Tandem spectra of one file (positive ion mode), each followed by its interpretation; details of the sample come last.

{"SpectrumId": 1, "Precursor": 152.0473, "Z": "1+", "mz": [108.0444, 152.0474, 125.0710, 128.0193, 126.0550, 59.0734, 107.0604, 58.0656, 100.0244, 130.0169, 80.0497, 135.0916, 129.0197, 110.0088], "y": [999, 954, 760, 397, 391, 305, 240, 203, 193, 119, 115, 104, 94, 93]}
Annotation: Tentative composition C6H11KNO+. Another ion of the same compound would help confirm this. Much of the strong signal is not assigned to this ion. Retention time: 121 s.

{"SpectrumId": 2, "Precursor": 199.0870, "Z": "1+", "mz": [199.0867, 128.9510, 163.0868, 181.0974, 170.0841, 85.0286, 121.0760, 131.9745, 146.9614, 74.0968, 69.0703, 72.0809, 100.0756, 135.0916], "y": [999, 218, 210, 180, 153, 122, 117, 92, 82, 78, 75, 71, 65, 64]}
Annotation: Tentative composition C12H11N2O+. A better scan would help confirm this. Retention time: 138 s.

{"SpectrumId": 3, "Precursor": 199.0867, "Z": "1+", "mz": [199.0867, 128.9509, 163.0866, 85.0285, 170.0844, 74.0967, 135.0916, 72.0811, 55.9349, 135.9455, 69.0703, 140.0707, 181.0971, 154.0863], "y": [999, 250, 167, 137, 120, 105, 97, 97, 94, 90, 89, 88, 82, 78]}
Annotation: Tentative composition C12H11N2O+. A better scan would help confirm this. Retention time: 128 s.

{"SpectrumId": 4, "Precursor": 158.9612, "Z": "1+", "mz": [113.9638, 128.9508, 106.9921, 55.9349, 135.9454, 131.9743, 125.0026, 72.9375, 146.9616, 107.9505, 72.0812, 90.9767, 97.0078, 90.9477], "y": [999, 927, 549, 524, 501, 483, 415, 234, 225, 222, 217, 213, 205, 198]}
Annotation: Likely inorganic or metal-containing ion. (p = 0.80). Retention time: 147 s.

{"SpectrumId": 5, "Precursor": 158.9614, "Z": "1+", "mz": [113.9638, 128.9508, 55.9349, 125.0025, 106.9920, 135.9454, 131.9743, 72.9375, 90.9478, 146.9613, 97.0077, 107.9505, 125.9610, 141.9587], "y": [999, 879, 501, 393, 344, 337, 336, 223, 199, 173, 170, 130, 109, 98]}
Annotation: Likely inorganic or metal-containing ion. (p = 0.80). Retention time: 121 s.

{"SpectrumId": 6, "Precursor": 430.2437, "Z": "1+", "mz": [216.1232, 159.0651, 123.1168, 430.2427, 90.9767, 115.0393, 81.0701, 84.0808, 425.6634, 424.9353, 102.0918, 108.0515], "y": [999, 344, 138, 120, 120, 92, 87, 81, 79, 74, 71, 62], "ann": ["C10H18NO4+", "C7H11O4+", "C9H15+", "C21H36NO8+ (precursor)", "", "C5H7O3+", "C6H9+", "C5H10N+ tetrahydropyridinium (piperidine type)", "", "", "C5H12NO+", ""]}
Annotation: Likely COC(=O)CCC(=O)OCCN1C(C)(C)CC(OC(=O)CCC(=O)OC)CC1(C)C (C21H35NO8, [M+H]+). (p = 0.76). Retention time: 104 s.
Chance of each structure for C21H35NO8 [M+H]+: COC(=O)CCC(=O)OCCN1C(C)(C)CC(OC(=O)CCC(=O)OC)CC1(C)C: 0.76; none of these: 0.24

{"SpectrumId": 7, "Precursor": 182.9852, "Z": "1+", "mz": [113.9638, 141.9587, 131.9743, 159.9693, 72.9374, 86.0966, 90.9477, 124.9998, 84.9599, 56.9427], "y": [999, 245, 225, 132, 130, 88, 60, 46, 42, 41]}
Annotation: Likely inorganic or metal-containing ion. (p = 0.80). Retention time: 131 s.

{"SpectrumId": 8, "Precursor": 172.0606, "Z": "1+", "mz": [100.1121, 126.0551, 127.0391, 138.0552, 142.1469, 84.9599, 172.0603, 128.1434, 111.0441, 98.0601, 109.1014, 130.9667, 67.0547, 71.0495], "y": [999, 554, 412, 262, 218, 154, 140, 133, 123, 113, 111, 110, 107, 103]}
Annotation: Ion formula C7H10NO4+; adduct and structure open. Another ion of the same compound would help confirm this. Retention time: 136 s.

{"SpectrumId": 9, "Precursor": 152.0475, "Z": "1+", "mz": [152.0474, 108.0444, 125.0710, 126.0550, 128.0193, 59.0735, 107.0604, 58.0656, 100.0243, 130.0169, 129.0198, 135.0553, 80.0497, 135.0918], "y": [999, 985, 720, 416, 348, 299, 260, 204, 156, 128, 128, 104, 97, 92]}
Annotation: By mass alone: 108.0444 C6H6NO+, 80.0497 C5H6N+, 58.0656 C3H8N+. No formula scored well. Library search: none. Retention time: 131 s.

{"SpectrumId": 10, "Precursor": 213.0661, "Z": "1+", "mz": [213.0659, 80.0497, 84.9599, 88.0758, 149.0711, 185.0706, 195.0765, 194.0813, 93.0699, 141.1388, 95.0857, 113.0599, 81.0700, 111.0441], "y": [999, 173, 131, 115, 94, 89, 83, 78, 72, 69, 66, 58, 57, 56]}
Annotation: Tentative composition C12H9N2O2+. Retention time: 132 s.

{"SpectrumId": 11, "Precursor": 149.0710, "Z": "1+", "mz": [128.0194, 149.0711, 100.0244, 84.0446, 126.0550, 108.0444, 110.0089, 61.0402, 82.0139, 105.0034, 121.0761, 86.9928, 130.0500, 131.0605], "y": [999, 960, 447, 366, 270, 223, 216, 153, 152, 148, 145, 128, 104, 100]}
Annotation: Ion formula C8H9N2O+; adduct and structure open. A better scan would help confirm this. Much of the strong signal is not assigned to this ion. Retention time: 105 s.

{"SpectrumId": 12, "Precursor": 114.0914, "Z": "1+", "mz": [114.0914, 72.0811, 72.9375, 96.0808, 70.0655, 86.0601, 90.9477, 69.0702, 69.0339, 79.0545, 96.0444, 60.0449, 97.0649, 55.0548], "y": [999, 448, 204, 197, 102, 94, 79, 71, 58, 53, 51, 50, 46, 45], "ann": ["C6H12NO+ (precursor)", "C4H10N+ (loss of C2H2O)", "", "C6H10N+ (loss of H2O)", "C4H8N+ (loss of C2H4O)", "C4H8NO+ (loss of C2H4)", "", "C5H9+ (loss of CH3NO)", "C4H5O+ (loss of C2H7N)", "C6H7+ (loss of H2O + NH3)", "", "C2H6NO+ (loss of C4H6)", "C6H9O+ (loss of NH3)", "C4H7+ (loss of C2H5NO)"]}
Annotation: C6H12NO+; most likely C6H11NO as [M+H]+. No structure assigned. (p = 0.85). Retention time: 146 s.
Chance of each structure for C6H11NO [M+H]+: 3-iminohexan-2-one, CCCC(=N)C(C)=O: 0.08; 2-Acetylpyrrolidine, CC(=O)C1CCCN1: 0.05; 5-iminohexan-2-one, CC(=N)CCC(C)=O: 0.03; none of these: 0.84

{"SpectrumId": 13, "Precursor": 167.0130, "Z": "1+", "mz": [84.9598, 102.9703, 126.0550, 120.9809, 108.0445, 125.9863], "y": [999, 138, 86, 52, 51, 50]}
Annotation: Likely calcium adduct ion: CaC5H7N2O2+. (p = 0.65). Retention time: 144 s.

{"SpectrumId": 14, "Precursor": 130.0863, "Z": "1+", "mz": [130.0864, 84.0809, 88.9527, 112.0758, 84.0446, 97.0076, 67.0546, 87.0041, 83.0492, 102.0914, 113.9637, 88.0759, 125.9611, 95.0492], "y": [999, 758, 721, 446, 436, 283, 259, 222, 205, 180, 170, 156, 155, 151], "ann": ["C6H12NO2+ (precursor)", "C5H10N+ (loss of CH2O2)", "", "C6H10NO+ (loss of H2O)", "C4H6NO+ (loss of C2H6O)", "", "C5H7+ (loss of CH5NO2)", "", "C5H7O+ (loss of CH5NO)", "C5H12NO+ (loss of CO)", "", "C4H10NO+ (loss of C2H2O)", "", "C6H7O+ (loss of H2O + NH3)"]}
Annotation: C6H12NO2+; most likely C6H11NO2 as [M+H]+. No structure assigned. (p = 0.82). Retention time: 144 s.

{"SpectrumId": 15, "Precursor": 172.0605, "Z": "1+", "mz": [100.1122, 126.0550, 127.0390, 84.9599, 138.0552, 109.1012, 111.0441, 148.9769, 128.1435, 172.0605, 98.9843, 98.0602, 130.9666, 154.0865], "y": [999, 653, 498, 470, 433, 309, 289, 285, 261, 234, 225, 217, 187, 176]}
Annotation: Ion formula C7H10NO4+; adduct and structure open. A better scan would help confirm this. Retention time: 115 s.

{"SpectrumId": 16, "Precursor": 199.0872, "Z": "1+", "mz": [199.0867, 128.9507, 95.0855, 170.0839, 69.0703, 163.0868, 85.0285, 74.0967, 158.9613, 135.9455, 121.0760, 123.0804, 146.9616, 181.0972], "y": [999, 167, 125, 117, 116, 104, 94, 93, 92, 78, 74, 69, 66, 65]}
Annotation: By mass alone: 123.0804 C8H11O+, 121.0760 C7H9N2+, 95.0855 C7H11+, 69.0703 C5H9+. No formula scored well. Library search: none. Retention time: 106 s.

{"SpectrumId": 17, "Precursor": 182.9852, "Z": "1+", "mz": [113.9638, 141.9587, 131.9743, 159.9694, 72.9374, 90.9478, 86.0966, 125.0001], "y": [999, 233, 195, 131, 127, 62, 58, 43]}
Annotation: Likely inorganic or metal-containing ion. (p = 0.80). Retention time: 142 s.

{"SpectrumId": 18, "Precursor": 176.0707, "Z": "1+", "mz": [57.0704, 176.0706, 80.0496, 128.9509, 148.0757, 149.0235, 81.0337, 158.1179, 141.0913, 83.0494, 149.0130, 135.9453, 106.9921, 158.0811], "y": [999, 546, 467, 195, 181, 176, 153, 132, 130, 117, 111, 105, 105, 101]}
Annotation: Tentative composition C10H10NO2+. May be an in-source fragment. Retention time: 118 s.

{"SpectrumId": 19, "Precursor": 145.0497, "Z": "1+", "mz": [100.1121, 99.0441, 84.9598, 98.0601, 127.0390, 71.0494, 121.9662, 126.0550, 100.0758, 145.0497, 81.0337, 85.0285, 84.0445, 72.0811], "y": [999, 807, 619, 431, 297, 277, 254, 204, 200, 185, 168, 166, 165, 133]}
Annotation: Losses from the precursor: H2O to 127.0390, CH2O2 to 99.0441, CH2O2 + H2O to 81.0337, C2H2O3 to 71.0494. By mass alone: 127.0390 C6H7O3+, 99.0441 C5H7O2+, 85.0285 C4H5O2+, 84.0445 C4H6NO+, 81.0337 C5H5O+, 71.0494 C4H7O+. Commonly read as 84.0445 (glutamate or glutamine fragment), though other structures fit. No formula scored well. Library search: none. Retention time: 148 s.

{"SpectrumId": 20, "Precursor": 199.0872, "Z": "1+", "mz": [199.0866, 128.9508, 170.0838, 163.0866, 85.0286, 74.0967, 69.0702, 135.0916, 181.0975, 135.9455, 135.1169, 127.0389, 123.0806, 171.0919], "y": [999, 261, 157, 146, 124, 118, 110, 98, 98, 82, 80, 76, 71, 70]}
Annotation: Losses from the precursor: CO to 171.0919. By mass alone: 171.0919 C11H11N2+, 135.1169 C10H15+, 135.0916 C8H11N2+, 123.0806 C8H11O+, 69.0702 C5H9+. No formula scored well. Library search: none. Retention time: 117 s.

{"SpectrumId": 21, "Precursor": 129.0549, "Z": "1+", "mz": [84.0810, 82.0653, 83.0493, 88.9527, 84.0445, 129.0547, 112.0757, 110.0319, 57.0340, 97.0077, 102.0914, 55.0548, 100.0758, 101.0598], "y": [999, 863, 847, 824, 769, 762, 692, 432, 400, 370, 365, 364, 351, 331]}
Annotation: Losses from the precursor: CO to 101.0598, CH2O2 to 83.0493, C2H2O3 to 55.0548. By mass alone: 101.0598 C5H9O2+, 84.0445 C4H6NO+, 83.0493 C5H7O+, 57.0340 C3H5O+. Commonly read as 84.0445 (glutamate or glutamine fragment), though other structures fit. No formula scored well. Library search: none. Retention time: 104 s.

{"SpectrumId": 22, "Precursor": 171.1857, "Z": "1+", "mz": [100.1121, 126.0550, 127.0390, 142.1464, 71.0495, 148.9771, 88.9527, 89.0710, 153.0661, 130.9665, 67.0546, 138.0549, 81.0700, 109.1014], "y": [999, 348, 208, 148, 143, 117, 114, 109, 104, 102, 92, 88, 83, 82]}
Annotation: C10H23N2+; most likely C10H22N2 as [M+H]+. No structure assigned. Retention time: 141 s.

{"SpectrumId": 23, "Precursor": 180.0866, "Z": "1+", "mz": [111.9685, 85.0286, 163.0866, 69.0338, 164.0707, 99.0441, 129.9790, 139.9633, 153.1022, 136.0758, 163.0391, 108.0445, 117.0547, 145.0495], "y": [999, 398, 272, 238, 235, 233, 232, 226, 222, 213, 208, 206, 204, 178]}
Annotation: Tentative composition C6H14NO5+. Much of the strong signal is not assigned to this ion. Retention time: 111 s.

{"SpectrumId": 24, "Precursor": 177.1851, "Z": "1+", "mz": [57.0704, 111.0441, 149.0234, 119.0493, 150.0914, 128.9510, 151.0868, 55.9350, 161.0713, 58.0656, 81.0336, 88.0217, 83.0493, 122.0600], "y": [999, 218, 208, 125, 120, 106, 104, 82, 75, 70, 69, 64, 61, 59], "ann": ["C4H9+", "", "", "", "", "", "", "", "", "", "", "", "", ""]}
Annotation: Tentative composition C10H25O2+. (p = 0.71). Retention time: 114 s.
Chance of each structure for C5H12O [2M+H]+: Methyl tert-butyl ether, COC(C)(C)C: 0.30; none of these: 0.70

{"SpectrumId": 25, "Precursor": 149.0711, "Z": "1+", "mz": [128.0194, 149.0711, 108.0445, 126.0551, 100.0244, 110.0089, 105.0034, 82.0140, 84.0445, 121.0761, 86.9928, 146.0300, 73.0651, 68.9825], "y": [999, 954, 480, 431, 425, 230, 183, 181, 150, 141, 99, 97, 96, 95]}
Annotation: Tentative composition C8H9N2O+. A better scan would help confirm this. Much of the strong signal is not assigned to this ion. Retention time: 133 s.

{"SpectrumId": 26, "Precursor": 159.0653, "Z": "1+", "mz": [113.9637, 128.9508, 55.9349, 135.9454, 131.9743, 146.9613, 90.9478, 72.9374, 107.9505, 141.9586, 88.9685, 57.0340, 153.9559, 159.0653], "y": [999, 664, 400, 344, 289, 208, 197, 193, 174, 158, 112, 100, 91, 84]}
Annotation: Tentative composition C7H11O4+. May be an in-source fragment. Much of the strong signal is not assigned to this ion. Retention time: 107 s.

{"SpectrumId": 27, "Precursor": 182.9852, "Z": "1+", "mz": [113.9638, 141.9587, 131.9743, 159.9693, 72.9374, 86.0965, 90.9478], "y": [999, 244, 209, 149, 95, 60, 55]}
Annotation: Likely inorganic or metal-containing ion. (p = 0.80). Retention time: 120 s.

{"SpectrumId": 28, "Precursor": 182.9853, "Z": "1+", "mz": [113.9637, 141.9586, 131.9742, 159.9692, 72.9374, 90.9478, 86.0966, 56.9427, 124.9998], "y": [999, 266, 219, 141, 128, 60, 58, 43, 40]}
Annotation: Likely inorganic or metal-containing ion. (p = 0.80). Retention time: 110 s.

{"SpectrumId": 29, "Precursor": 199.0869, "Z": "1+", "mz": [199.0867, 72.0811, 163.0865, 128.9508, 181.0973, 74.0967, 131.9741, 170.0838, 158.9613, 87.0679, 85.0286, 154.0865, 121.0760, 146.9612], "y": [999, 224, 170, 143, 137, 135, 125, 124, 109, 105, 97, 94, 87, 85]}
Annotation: Tentative composition C12H11N2O+. A better scan would help confirm this. Retention time: 148 s.

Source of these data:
Source: Homo sapiens
Instrument: Q Exactive
Sample metadata: material: human milk
Repository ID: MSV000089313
